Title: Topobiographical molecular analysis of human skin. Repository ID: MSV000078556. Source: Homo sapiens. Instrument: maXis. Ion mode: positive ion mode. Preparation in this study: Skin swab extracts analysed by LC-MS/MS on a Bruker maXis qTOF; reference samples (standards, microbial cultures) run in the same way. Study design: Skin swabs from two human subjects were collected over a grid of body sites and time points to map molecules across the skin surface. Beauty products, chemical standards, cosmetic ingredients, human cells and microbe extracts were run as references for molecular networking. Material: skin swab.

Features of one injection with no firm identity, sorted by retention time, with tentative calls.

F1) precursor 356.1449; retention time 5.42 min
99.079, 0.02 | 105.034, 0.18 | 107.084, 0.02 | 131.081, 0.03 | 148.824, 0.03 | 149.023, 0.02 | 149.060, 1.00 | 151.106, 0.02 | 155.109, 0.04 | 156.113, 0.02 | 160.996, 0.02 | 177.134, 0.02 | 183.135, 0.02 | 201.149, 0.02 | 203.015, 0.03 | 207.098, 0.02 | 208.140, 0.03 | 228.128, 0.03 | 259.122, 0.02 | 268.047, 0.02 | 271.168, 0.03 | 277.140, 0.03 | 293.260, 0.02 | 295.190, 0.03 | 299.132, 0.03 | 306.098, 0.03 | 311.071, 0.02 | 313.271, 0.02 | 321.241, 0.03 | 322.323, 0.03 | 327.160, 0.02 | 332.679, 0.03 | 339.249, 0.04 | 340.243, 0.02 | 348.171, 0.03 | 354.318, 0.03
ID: Tentative composition C20H22NO5+. A better scan would help confirm this.
Peaks: m/z 105.034 C7H5O+; m/z 149.060 C9H9O2+

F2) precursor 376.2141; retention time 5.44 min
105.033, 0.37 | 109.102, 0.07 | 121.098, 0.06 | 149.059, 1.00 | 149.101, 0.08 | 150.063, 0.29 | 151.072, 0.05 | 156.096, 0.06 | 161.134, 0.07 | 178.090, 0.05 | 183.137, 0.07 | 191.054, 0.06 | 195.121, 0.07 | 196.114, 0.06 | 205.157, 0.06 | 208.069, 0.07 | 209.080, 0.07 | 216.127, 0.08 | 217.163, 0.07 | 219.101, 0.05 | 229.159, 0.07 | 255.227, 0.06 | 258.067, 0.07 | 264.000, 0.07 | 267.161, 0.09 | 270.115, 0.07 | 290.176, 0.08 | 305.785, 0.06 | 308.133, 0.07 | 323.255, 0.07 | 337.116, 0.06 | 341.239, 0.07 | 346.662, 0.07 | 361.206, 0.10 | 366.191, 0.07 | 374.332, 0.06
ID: Tentative composition C21H30NO5+.
Peaks: m/z 105.033 C7H5O+; m/z 109.102 C8H13+; m/z 149.059 C9H9O2+; m/z 183.137 C11H19O2+ (loss of C10H11NO3); m/z 195.121 C8H19O5+ (loss of C13H11N); m/z 205.157 C14H21O+ (loss of C7H9NO4); m/z 209.080 C11H13O4+ (loss of C10H17NO); m/z 219.101 C13H15O3+ (loss of C8H15NO2); m/z 229.159 C16H21O+ (loss of C5H9NO4); m/z 290.176 C17H24NO3+ (loss of C4H6O2)

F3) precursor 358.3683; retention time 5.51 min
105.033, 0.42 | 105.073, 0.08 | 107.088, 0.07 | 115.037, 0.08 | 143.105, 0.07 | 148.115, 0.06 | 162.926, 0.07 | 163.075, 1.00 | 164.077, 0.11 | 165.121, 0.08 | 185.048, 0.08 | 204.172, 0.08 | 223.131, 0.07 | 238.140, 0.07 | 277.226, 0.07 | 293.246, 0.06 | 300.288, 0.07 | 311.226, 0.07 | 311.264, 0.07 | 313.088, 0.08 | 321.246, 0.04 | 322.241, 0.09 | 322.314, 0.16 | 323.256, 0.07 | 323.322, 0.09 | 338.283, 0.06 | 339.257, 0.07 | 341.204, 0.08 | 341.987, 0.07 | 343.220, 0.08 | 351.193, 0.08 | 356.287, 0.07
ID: Tentative composition C22H48NO2+. This spectrum alone may not be enough to confirm it.

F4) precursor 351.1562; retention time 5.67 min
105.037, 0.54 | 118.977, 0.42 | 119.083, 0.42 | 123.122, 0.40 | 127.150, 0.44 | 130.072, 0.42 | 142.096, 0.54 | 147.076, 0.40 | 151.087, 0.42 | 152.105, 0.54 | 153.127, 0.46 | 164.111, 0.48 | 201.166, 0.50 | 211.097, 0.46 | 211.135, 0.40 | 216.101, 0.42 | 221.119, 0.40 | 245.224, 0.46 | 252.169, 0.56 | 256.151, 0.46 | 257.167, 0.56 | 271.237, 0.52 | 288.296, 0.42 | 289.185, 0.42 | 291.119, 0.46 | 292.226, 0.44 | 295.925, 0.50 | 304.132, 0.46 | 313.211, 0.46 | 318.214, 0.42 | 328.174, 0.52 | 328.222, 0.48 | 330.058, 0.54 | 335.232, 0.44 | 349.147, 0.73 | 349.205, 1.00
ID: Tentative composition C20H24NaO4+. Another ion of the same compound would help confirm this.

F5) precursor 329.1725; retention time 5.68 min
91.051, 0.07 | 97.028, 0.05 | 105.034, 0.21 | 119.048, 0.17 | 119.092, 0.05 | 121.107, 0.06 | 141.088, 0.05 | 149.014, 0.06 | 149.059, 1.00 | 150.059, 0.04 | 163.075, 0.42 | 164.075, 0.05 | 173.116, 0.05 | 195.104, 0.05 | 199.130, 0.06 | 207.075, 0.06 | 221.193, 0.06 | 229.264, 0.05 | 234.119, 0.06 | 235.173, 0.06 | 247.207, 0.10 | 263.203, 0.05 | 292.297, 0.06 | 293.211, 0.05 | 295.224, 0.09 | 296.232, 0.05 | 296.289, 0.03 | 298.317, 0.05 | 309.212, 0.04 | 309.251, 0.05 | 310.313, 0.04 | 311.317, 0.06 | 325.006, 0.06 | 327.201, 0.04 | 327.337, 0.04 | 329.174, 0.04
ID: Tentative composition C20H25O4+. A better scan would help confirm this.
Peaks: m/z 97.028 C5H5O2+; m/z 105.034 C7H5O+; m/z 119.048 C8H7O+; m/z 149.059 C9H9O2+ (loss of C11H16O2); m/z 163.075 C10H11O2+ (loss of C10H14O2); m/z 173.116 C9H17O3+ (loss of C11H8O); m/z 199.130 C11H19O3+ (loss of C9H6O); m/z 329.174 C20H25O4+ precursor

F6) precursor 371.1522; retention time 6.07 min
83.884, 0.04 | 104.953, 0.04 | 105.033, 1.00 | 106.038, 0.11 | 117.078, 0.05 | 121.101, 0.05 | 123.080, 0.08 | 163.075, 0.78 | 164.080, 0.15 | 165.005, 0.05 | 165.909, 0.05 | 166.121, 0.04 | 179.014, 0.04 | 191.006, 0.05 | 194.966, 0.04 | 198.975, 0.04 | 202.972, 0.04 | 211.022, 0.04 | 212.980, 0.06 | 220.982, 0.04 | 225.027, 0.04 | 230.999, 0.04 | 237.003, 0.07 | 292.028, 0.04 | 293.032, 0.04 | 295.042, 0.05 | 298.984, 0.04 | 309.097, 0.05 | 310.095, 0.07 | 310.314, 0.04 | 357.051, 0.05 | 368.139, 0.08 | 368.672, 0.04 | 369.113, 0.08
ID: Tentative composition C21H23O6+. A better scan would help confirm this.
Peaks: m/z 105.033 C7H5O+; m/z 121.101 C9H13+; m/z 123.080 C8H11O+; m/z 163.075 C10H11O2+; m/z 211.022 C9H7O6+ (loss of C12H16)

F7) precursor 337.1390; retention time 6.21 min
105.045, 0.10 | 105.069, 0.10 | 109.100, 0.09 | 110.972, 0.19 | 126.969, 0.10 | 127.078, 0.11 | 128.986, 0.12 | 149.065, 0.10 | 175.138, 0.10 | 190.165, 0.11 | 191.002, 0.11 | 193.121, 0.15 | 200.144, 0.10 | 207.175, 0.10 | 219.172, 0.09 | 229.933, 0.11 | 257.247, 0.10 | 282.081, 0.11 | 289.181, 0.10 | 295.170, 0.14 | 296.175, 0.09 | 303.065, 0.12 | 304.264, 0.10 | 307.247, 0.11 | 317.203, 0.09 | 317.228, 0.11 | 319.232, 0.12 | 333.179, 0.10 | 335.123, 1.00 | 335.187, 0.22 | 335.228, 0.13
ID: Tentative composition C19H22NaO4+. Another ion of the same compound would help confirm this.

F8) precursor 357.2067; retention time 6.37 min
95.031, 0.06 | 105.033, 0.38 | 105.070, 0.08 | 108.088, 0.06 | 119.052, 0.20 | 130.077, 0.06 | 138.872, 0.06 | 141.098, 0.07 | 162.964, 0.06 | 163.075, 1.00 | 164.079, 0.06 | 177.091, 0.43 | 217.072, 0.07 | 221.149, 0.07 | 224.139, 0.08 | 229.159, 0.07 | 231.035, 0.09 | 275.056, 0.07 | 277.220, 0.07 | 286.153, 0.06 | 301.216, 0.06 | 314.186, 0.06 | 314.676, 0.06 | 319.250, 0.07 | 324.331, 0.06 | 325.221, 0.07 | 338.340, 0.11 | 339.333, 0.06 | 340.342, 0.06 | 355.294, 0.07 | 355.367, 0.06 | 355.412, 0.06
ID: Tentative composition C22H29O4+.
Peaks: m/z 105.033 C7H5O+; m/z 105.070 C8H9+; m/z 163.075 C10H11O2+ (loss of C12H18O2); m/z 177.091 C11H13O2+ (loss of C11H16O2); m/z 229.159 C16H21O+ (loss of C6H8O3); m/z 301.216 C20H29O2+ (loss of C2O2)

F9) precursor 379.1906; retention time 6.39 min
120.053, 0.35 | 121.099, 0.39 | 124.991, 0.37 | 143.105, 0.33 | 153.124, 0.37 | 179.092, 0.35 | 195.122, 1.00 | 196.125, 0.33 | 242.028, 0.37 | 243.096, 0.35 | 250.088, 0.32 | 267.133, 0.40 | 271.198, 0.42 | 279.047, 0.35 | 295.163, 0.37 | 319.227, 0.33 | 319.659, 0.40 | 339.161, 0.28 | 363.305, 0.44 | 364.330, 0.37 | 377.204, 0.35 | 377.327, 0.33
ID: Tentative composition C22H28NaO4+. Another ion of the same compound would help confirm this.

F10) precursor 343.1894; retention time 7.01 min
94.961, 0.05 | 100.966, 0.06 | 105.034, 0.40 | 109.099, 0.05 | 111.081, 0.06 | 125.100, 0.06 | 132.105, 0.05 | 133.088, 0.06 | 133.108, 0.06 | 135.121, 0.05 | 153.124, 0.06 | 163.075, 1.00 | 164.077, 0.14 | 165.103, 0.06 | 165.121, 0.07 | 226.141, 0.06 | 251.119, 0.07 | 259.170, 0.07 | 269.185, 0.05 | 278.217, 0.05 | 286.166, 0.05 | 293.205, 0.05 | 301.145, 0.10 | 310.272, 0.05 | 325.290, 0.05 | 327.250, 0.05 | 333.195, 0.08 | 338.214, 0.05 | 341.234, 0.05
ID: Tentative composition C21H27O4+.
Peaks: m/z 105.034 C7H5O+; m/z 109.099 C8H13+; m/z 111.081 C7H11O+; m/z 163.075 C10H11O2+ (loss of C11H16O2); m/z 259.170 C17H23O2+ (loss of C4H4O2); m/z 301.145 C18H21O4+ (loss of C3H6)

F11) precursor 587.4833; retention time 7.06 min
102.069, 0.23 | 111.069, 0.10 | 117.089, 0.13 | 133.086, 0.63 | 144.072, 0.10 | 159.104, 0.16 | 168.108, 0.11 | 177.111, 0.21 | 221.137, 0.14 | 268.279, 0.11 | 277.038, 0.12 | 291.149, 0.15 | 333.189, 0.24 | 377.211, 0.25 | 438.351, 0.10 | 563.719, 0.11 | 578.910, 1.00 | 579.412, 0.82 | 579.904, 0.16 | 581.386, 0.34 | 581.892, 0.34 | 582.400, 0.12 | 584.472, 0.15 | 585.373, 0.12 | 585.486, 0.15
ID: Tentative composition C34H67O7+. A better scan would help confirm this.

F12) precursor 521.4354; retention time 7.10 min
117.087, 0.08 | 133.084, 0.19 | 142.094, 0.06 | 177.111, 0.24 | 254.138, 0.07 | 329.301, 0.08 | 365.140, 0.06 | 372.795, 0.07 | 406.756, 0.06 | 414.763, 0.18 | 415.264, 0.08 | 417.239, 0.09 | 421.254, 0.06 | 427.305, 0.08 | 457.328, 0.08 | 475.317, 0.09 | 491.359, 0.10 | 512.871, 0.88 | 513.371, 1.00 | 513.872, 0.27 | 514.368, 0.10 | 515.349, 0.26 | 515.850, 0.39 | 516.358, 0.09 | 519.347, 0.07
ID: Tentative composition C29H61O7+.

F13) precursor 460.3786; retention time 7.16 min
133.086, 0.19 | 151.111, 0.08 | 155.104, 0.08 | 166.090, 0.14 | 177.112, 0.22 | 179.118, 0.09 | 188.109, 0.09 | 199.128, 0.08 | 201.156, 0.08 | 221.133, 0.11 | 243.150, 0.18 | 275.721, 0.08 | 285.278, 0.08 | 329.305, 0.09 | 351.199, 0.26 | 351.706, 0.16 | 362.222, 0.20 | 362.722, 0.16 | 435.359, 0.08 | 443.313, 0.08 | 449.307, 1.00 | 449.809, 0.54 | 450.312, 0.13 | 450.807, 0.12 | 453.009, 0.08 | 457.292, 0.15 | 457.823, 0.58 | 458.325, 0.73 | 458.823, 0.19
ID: Tentative composition C27H51NNaO3+. Another ion of the same compound would help confirm this. Much of the strong signal is not assigned to this ion.

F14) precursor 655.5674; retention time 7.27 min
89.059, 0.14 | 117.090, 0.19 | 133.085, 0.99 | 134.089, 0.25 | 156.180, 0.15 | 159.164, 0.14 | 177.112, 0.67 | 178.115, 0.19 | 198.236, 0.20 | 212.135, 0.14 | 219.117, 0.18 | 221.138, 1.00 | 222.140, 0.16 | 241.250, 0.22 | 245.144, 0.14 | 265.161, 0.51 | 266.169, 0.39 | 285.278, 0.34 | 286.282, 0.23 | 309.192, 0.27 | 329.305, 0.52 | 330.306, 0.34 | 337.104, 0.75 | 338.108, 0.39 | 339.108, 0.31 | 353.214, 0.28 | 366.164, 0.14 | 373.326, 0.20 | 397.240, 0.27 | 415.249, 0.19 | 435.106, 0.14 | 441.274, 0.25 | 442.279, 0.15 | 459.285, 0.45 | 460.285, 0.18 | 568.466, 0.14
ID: Tentative composition C38H75N2O6+. This spectrum alone may not be enough to confirm it.
Peaks: m/z 117.090 C6H13O2+; m/z 219.117 C17H15+; m/z 241.250 C16H33O+; m/z 265.161 C12H25O6+; m/z 285.278 C18H37O2+; m/z 329.305 C20H41O3+; m/z 373.326 C22H45O4+

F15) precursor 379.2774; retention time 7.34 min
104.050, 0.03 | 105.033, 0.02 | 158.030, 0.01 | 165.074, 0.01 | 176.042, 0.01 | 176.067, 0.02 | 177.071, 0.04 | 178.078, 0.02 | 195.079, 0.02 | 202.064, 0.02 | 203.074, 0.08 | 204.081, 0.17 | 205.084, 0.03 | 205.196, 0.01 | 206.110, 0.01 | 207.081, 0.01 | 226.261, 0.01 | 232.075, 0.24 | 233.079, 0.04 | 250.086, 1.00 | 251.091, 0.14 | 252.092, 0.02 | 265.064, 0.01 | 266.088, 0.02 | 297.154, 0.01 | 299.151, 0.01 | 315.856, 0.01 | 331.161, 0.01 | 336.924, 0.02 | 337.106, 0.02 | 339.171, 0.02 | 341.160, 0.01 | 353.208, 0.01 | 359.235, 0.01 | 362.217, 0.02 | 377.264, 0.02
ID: Tentative composition C21H40NaO4+. Another ion of the same compound would help confirm this. Much of the strong signal is not assigned to this ion.
